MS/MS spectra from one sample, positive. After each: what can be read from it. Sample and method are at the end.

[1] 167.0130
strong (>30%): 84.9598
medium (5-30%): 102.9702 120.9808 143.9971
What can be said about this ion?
Reads as inorganic or metal-containing ion. Retention 254 s.

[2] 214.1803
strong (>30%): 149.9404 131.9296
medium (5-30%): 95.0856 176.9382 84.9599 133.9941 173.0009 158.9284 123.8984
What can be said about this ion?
Tentative composition C12H24NO2+. This spectrum alone may not be enough to confirm it. Some main peaks are unassigned, so the spectrum may be mixed. Retention 256 s.

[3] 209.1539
strong (>30%): 84.9598 81.0700 [C6H9+] 95.0854 [C7H11+] 209.1543 [C13H21O2+ precursor] 180.1744 93.0700 [C7H9+] 67.0545 [C5H7+] 79.0545 [C6H7+] 107.0854 [C8H11+]
medium (5-30%): 102.9703 131.0856 [C10H11+ (C3H10O2 lost)] 83.0858 [C6H11+] 143.9967 173.1324 [C13H17+ (2 H2O lost)]
Identity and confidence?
Composition C13H21O2+; not identified further. Retention 258 s.

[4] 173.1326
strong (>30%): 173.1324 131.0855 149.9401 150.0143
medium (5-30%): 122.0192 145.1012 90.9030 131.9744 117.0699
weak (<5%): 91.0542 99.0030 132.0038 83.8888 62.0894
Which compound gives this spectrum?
Composition C13H17+; not identified further. Retention 258 s.

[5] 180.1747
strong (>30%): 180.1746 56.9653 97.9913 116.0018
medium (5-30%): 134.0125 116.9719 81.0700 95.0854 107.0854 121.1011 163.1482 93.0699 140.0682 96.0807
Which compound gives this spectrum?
Composition C12H22N+; not identified further. Another ion of the same compound would help confirm this. Some main peaks are unassigned, so the spectrum may be mixed. Retention 259 s.

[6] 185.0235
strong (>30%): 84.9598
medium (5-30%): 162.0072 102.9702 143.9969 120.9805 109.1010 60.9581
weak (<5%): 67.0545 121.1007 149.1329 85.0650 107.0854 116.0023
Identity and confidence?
Likely calcium adduct ion: CaC5H9N2O3+. Retention 259 s.

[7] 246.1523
strong (>30%): 142.1590 [C9H20N+] 229.1256 [C12H21O2S+ (NH3 lost)] 246.1521 [C12H24NO2S+ precursor] 81.0700 [C6H9+] 87.0263 [C4H7S+] 200.1466 [C11H22NS+ (CH2O2 lost)] 69.0702 [C5H9+] 67.0546 [C5H7+]
medium (5-30%): 101.0419 [C5H9S+] 58.9954 [C2H3S+] 76.0217 [C2H6NS+] 83.0856 [C6H11+] 86.9900 [C3H3OS+] 123.1167 [C9H15+]
What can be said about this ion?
[M+H]+ of C12H23NO2S, probably 2-octyl-1,3-thiazolidine-4-carboxylic acid, CCCCCCCCC1NC(C(=O)O)CS1. Likely class: Carboxylic acids and derivatives. Retention 260 s.
Chance of each structure for C12H23NO2S [M+H]+: 0.70 2-octyl-1,3-thiazolidine-4-carboxylic acid, CCCCCCCCC1NC(C(=O)O)CS1; 0.30 not listed

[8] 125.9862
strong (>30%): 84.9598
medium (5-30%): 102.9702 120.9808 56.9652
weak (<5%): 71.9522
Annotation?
Likely calcium adduct ion: CaC3H4NO2+. Retention 261 s.

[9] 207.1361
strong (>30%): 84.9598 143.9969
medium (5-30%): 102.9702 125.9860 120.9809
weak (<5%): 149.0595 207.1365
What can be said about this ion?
Tentative composition C11H20NaO2+. Another ion of the same compound would help confirm this. Some main peaks are unassigned, so the spectrum may be mixed. Retention 261 s.

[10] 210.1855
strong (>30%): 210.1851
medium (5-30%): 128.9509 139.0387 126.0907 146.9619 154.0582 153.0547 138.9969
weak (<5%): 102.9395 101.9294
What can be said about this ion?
Reads as inorganic or metal-containing ion. This scan alone may not settle the call. Retention 269 s.

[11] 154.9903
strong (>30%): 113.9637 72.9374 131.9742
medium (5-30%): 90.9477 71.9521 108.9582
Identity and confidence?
Reads as inorganic or metal-containing ion. Retention 269 s.

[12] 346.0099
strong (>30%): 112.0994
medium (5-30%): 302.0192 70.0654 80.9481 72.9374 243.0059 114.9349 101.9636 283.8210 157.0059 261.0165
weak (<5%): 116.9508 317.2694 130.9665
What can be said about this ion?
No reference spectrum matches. No confident formula. Mass differences fit CO2 to 302.0192. By mass alone: 70.0654 C4H8N+. Commonly read as 70.0654 (proline immonium), though other structures fit. Retention 278 s.

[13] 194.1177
strong (>30%): 194.1175 [C11H16NO2+ precursor] 135.0440 [C8H7O2+ (C3H9N lost)]
medium (5-30%): 71.9521 58.0656 [C3H8N+] 130.9890 112.9783 111.9683
weak (<5%): 107.0492 [C7H7O+ (C4H9NO lost)] 129.9788 136.0476 175.1483 95.0854
Best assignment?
Ion C11H16NO2+, likely [M]+ of C11H16NO2; structure open. Retention 281 s.
Chance of each structure for C11H16NO2 [M]+: 0.48 (4-carboxyphenyl)methyl-trimethylazanium, C[N+](C)(C)Cc1ccc(C(=O)O)cc1; 0.03 (3-carboxyphenyl)methyl-trimethylazanium, C[N+](C)(C)Cc1cccc(C(=O)O)c1; 0.49 not listed

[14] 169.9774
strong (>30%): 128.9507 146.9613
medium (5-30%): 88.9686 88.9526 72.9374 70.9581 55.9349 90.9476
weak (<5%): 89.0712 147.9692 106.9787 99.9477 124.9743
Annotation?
Reads as inorganic or metal-containing ion. Retention 283 s.

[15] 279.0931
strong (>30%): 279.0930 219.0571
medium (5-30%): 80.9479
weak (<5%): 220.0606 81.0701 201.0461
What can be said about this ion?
Tentative composition C18H16OP+. Retention 284 s.

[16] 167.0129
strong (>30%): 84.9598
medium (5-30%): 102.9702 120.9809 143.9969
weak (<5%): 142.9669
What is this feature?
Likely calcium adduct ion: CaC5H7N2O2+. Retention 285 s.

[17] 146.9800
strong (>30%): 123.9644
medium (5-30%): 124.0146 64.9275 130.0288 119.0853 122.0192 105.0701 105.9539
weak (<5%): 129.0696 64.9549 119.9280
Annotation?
Reads as inorganic or metal-containing ion. This scan alone may not settle the call. Retention 287 s.

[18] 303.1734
strong (>30%): 200.1465 [C11H22NS+] 200.1645 [C11H22NO2+] 303.1731 [C14H27N2O3S+ precursor] 142.1590 [C9H20N+] 286.1465 [C14H24NO3S+ (NH3 lost)]
medium (5-30%): 116.0528 [C5H10NS+] 69.0702 [C5H9+] 116.0163 [C4H6NOS+] 112.0395 [C5H6NO2+] 81.0700 [C6H9+] 130.0497 [C5H8NO3+] 162.0221 [C5H8NO3S+] 183.1197 [C11H19S+] 87.0263 [C4H7S+]
What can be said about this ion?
Likely 2-[(2-octyl-1,3-thiazolidine-4-carbonyl)amino]acetic acid, CCCCCCCCC1NC(C(=O)NCC(=O)O)CS1 or a close isomer (C14H26N2O3S, [M+H]+). Retention 287 s.
Chance of each structure for C14H26N2O3S [M+H]+: 0.72 2-[(2-octyl-1,3-thiazolidine-4-carbonyl)amino]acetic acid, CCCCCCCCC1NC(C(=O)NCC(=O)O)CS1; 0.28 not listed

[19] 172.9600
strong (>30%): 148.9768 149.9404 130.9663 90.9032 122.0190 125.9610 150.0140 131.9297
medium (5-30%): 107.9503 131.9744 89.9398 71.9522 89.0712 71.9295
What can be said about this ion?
Reads as inorganic or metal-containing ion. Retention 288 s.

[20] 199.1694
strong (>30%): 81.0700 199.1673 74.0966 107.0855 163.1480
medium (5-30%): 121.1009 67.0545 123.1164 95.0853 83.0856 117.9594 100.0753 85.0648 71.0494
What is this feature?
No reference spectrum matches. No confident formula. Mass differences fit 2 H2O to 163.1480. By mass alone: 123.1164 C9H15+, 95.0853 C7H11+, 85.0648 C5H9O+, 83.0856 C6H11+, 81.0700 C6H9+, 71.0494 C4H7O+, 67.0545 C5H7+. Retention 292 s.

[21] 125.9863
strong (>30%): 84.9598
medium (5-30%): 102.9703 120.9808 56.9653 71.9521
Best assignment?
Likely calcium adduct ion: CaC3H4NO2+. Retention 298 s.

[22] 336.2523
strong (>30%): 336.2521 [C20H34NO3+ precursor]
medium (5-30%): 105.0701 [C8H9+] 304.2266 [C19H30NO2+ (CH4O lost)] 80.9481
weak (<5%): 237.1715 [C14H23NO2+•] 60.0911
Which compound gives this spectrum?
Tentative composition C20H34NO3+. This scan alone may not settle the call. Retention 298 s.

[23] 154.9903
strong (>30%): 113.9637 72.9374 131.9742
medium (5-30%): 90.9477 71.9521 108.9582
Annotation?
Reads as inorganic or metal-containing ion. Retention 300 s.

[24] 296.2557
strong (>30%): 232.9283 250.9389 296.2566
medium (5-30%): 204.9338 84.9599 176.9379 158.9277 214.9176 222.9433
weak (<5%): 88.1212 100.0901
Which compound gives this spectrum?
Reads as inorganic or metal-containing ion. Retention 300 s.

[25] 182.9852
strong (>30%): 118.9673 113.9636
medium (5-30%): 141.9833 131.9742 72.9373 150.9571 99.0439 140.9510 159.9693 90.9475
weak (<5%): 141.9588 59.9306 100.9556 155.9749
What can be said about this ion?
Reads as inorganic or metal-containing ion. Retention 301 s.

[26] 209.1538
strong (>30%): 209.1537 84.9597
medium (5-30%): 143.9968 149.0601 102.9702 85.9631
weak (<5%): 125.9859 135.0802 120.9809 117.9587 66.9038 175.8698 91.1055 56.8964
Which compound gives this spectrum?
Tentative composition C13H21O2+. This scan alone may not settle the call. Retention 305 s.

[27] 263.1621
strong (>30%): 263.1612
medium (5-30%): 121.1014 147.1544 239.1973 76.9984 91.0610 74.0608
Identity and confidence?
Tentative composition C14H24NaO3+. Another ion of the same compound would help confirm this. Retention 306 s.

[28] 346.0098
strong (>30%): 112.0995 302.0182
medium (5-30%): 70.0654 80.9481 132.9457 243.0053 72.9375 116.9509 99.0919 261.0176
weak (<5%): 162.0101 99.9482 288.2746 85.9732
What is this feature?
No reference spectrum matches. No confident formula. By mass alone: 99.0919 C5H11N2+, 70.0654 C4H8N+. Commonly read as 70.0654 (proline immonium), though other structures fit. Retention 309 s.

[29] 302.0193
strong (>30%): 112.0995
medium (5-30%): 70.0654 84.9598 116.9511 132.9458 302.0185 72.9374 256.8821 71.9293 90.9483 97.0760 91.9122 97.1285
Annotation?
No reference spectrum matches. No confident formula. By mass alone: 97.0760 C5H9N2+, 70.0654 C4H8N+. Commonly read as 70.0654 (proline immonium), though other structures fit. Retention 309 s.

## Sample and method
Organism: Homo sapiens
Mass spectrometer: Q Exactive
Run details: extract: methanol-water (4:1); sampling clock time: 23:15; clinical group: sleep deprivation; material: blood plasma; method: C18 positive mode Q Exactive; time: Visit1
Data set: ONR Primary - Human-Plasma
Tags: GNPS, metabolomics, sleep, humans
Accession: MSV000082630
